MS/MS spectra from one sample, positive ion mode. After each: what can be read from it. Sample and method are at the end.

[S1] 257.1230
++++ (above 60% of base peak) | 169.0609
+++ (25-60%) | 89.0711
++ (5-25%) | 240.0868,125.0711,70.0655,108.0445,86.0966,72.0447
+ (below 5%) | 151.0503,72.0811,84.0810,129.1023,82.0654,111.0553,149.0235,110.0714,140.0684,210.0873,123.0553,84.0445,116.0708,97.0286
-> By mass alone: 169.0609 C7H9N2O3+, 125.0711 C6H9N2O+, 108.0445 C6H6NO+, 89.0711 C3H9N2O+, 86.0966 C5H12N+, 72.0447 C3H6NO+, 70.0655 C4H8N+. Formula: undetermined. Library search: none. RT = 67 s

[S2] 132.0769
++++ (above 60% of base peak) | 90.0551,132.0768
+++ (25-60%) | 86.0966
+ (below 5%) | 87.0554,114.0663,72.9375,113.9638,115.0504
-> Likely Creatine, CN(CC(=O)O)C(=N)N (C4H9N3O2, [M+H]+). Likely class: Carboxylic acids and derivatives. (p = 0.73). RT = 92 s.
Annotated peaks: m/z 90.0551 C3H8NO2+ loss of CH2N2; m/z 132.0768 precursor
Possible structures for C4H9N3O2 [M+H]+ (probability): 0.73 Creatine, CN(CC(=O)O)C(=N)N; 0.27 something else

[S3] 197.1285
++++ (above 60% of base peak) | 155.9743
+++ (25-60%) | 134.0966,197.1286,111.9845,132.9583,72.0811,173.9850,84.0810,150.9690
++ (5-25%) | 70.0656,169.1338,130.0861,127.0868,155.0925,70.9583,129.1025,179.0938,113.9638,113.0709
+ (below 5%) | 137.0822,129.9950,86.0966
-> The ion is C10H17N2O2+. Another ion of the same compound would help confirm this. Some main peaks are unassigned, so the spectrum may be mixed. RT = 124 s

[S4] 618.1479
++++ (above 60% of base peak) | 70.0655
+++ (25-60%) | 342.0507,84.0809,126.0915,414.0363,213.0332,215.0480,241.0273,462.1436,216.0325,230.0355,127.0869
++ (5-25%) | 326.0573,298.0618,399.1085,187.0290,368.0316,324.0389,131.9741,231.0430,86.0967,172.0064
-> By mass alone: 127.0869 C6H11N2O+, 126.0915 C7H12NO+, 86.0967 C5H12N+, 84.0809 C5H10N+, 70.0655 C4H8N+. Formula: undetermined. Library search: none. RT = 232 s

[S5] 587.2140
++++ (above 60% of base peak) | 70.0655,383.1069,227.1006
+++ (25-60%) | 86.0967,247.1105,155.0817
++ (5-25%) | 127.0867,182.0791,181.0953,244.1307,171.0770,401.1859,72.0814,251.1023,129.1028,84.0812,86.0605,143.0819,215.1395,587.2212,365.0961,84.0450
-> By mass alone: 171.0770 C7H11N2O3+, 155.0817 C7H11N2O2+, 143.0819 C6H11N2O2+, 129.1028 C6H13N2O+, 127.0867 C6H11N2O+, 86.0967 C5H12N+, 86.0605 C4H8NO+, 84.0812 C5H10N+, 84.0450 C4H6NO+, 72.0814 C4H10N+, 70.0655 C4H8N+. Formula: undetermined. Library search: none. RT = 275 s

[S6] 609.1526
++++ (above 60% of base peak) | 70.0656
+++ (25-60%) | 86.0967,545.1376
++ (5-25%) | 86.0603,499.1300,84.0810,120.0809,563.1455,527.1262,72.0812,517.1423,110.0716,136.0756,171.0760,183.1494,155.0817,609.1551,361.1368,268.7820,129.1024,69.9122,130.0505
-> Precursor loses CH2O2 to 563.1455, CH2O2 + H2O to 545.1376. By mass alone: 171.0760 C7H11N2O3+, 155.0817 C7H11N2O2+, 136.0756 C8H10NO+, 130.0505 C5H8NO3+, 129.1024 C6H13N2O+, 120.0809 C8H10N+, 110.0716 C5H8N3+, 86.0967 C5H12N+, 86.0603 C4H8NO+, 84.0810 C5H10N+, 72.0812 C4H10N+, 70.0656 C4H8N+. Tentative formulas, best first: C21H29N4O17+, score 0.17. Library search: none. RT = 297 s

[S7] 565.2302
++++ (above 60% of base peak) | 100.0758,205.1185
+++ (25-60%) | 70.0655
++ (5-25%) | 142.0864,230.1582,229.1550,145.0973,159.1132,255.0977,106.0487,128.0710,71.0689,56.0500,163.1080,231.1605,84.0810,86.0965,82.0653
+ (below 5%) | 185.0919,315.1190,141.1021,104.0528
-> By mass alone: 163.1080 C6H15N2O3+, 159.1132 C7H15N2O2+, 145.0973 C6H13N2O2+, 142.0864 C7H12NO2+, 128.0710 C6H10NO2+, 100.0758 C5H10NO+, 86.0965 C5H12N+, 84.0810 C5H10N+, 82.0653 C5H8N+, 70.0655 C4H8N+, 56.0500 C3H6N+. Formula: undetermined. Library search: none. RT = 302 s

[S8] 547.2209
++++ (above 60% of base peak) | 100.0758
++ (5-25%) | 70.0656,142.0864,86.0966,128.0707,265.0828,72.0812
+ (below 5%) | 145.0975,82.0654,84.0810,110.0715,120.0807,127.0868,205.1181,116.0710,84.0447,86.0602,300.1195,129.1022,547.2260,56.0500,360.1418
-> By mass alone: 142.0864 C7H12NO2+, 128.0707 C6H10NO2+, 100.0758 C5H10NO+, 86.0966 C5H12N+, 72.0812 C4H10N+, 70.0656 C4H8N+. Formula: undetermined. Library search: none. RT = 317 s

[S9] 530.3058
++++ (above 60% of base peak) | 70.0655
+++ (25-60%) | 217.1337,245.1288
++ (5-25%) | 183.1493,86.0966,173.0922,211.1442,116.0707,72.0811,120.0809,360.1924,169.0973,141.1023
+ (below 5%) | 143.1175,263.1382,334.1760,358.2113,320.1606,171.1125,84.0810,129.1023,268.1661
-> By mass alone: 173.0922 C7H13N2O3+, 169.0973 C8H13N2O2+, 141.1023 C7H13N2O+, 120.0809 C8H10N+, 116.0707 C5H10NO2+, 86.0966 C5H12N+, 72.0811 C4H10N+, 70.0655 C4H8N+. Tentative formulas, best first: C29H44N3O4S+, score 0.10. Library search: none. RT = 324 s

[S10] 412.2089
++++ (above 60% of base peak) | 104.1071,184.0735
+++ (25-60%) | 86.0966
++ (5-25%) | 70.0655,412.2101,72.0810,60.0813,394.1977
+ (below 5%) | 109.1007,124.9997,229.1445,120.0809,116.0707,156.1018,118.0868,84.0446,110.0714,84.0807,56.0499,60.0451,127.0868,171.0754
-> Tentatively the lipid LPC 9:1;O (C17H34NO8P, [M+H]+). (p = 0.74). RT = 335 s.
Annotated peaks: m/z 60.0813 C3H10N+; m/z 70.0655 C4H8N+; m/z 72.0810 C4H10N+; m/z 86.0966 C5H12N+; m/z 104.1071 C5H14NO+; m/z 109.1007 C8H13+; m/z 184.0735 C5H15NO4P+; m/z 394.1977 C17H33NO7P+ loss of H2O; m/z 412.2101 precursor

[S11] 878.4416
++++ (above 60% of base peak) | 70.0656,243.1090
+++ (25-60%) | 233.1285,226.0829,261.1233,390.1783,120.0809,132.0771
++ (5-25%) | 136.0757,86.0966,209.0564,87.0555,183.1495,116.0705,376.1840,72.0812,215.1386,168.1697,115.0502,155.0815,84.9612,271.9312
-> Best ion formula, uncertain: C43H60N9O11+. (p = 0.81). RT = 378 s.
Annotated peaks: m/z 70.0656 C4H8N+; m/z 72.0812 C4H10N+; m/z 86.0966 C5H12N+; m/z 87.0555 C3H7N2O+; m/z 115.0502 C4H7N2O2+; m/z 116.0705 C5H10NO2+; m/z 120.0809 C8H10N+; m/z 132.0771 C4H10N3O2+; m/z 136.0757 C8H10NO+; m/z 155.0815 C7H11N2O2+; m/z 183.1495 C10H19N2O+; m/z 215.1386 C10H19N2O3+; m/z 233.1285 C13H17N2O2+; m/z 243.1090 C9H15N4O4+; m/z 261.1233 C14H17N2O3+

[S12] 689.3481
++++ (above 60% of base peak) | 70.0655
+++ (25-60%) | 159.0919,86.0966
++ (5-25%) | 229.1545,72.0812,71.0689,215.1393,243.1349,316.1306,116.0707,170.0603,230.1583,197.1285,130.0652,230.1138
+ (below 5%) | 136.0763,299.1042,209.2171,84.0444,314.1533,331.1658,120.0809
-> By mass alone: 159.0919 C10H11N2+, 130.0652 C9H8N+, 116.0707 C5H10NO2+, 86.0966 C5H12N+, 72.0812 C4H10N+, 70.0655 C4H8N+. Formula: undetermined. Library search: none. RT = 405 s

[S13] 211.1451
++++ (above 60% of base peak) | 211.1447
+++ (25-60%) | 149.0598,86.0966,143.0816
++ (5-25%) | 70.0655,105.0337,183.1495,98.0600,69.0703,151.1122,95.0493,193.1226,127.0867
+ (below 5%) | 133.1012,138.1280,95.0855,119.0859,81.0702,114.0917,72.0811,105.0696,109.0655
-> Best ion formula, uncertain: C11H19N2O2+. May be an in-source fragment. (p = 0.90). RT = 441 s.
Annotated peaks: m/z 69.0703 C5H9+; m/z 70.0655 C4H8N+; m/z 72.0811 C4H10N+; m/z 81.0702 C6H9+; m/z 86.0966 C5H12N+; m/z 95.0493 C6H7O+; m/z 95.0855 C7H11+; m/z 98.0600 C5H8NO+; m/z 105.0337 C7H5O+; m/z 105.0696 C8H9+; m/z 109.0655 C7H9O+; m/z 114.0917 C6H12NO+ loss of C5H7NO; m/z 119.0859 C9H11+ loss of C2H8N2O2; m/z 127.0867 C6H11N2O+ loss of C5H8O; m/z 133.1012 C10H13+ loss of CH6N2O2; m/z 138.1280 C9H16N+ loss of C2H3NO2; m/z 143.0816 C6H11N2O2+ loss of C5H8; m/z 151.1122 C10H15O+ loss of CH4N2O; m/z 183.1495 C10H19N2O+ loss of CO; m/z 211.1447 precursor

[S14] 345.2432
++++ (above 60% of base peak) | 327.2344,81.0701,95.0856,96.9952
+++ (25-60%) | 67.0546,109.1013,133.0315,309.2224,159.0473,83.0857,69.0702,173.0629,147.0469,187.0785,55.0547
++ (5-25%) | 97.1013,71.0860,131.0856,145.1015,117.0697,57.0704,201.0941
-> Best ion formula, uncertain: C22H33O3+. (p = 0.78). RT = 661 s.
Annotated peaks: m/z 55.0547 C4H7+; m/z 57.0704 C4H9+; m/z 67.0546 C5H7+; m/z 69.0702 C5H9+; m/z 71.0860 C5H11+; m/z 81.0701 C6H9+; m/z 83.0857 C6H11+; m/z 95.0856 C7H11+; m/z 97.1013 C7H13+; m/z 109.1013 C8H13+; m/z 117.0697 C9H9+; m/z 131.0856 C10H11+; m/z 145.1015 C11H13+; m/z 309.2224 C22H29O+ loss of 2 H2O

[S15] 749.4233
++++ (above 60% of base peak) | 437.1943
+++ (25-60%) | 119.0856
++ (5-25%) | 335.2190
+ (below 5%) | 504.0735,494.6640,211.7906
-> By mass alone: 119.0856 C9H11+. Tentative formulas, best first: C42H62NaO10+, score 0.38. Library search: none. RT = 668 s

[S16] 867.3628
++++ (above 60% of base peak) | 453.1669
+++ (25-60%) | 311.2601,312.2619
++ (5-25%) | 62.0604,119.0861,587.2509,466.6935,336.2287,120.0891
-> By mass alone: 119.0861 C9H11+, 62.0604 C2H8NO+. Formula: undetermined. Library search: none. RT = 673 s

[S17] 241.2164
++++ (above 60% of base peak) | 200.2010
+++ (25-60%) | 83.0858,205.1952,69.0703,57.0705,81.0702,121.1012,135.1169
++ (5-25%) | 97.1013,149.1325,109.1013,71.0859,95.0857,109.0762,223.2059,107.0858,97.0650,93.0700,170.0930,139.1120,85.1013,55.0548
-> The ion is C15H29O2+. (p = 1.00). RT = 695 s.
Annotated peaks: m/z 55.0548 C4H7+; m/z 57.0705 C4H9+; m/z 69.0703 C5H9+; m/z 71.0859 C5H11+; m/z 81.0702 C6H9+; m/z 83.0858 C6H11+; m/z 85.1013 C6H13+; m/z 93.0700 C7H9+; m/z 95.0857 C7H11+; m/z 97.0650 C6H9O+; m/z 97.1013 C7H13+; m/z 107.0858 C8H11+; m/z 109.1013 C8H13+; m/z 121.1012 C9H13+; m/z 139.1120 C9H15O+; m/z 205.1952 C15H25+ loss of 2 H2O; m/z 223.2059 C15H27O+ loss of H2O

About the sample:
Source given for the study: 818|Bacteroides thetaiotaomicron
Acquired on: Q Exactive
Preparation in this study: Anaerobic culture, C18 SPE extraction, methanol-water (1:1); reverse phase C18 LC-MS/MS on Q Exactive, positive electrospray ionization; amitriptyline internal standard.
Medium: PSB
Treatment: Beef extract
Method: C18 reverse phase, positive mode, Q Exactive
Time: 72 h
Extract: C18 SPE, methanol-water (1:1)
Title: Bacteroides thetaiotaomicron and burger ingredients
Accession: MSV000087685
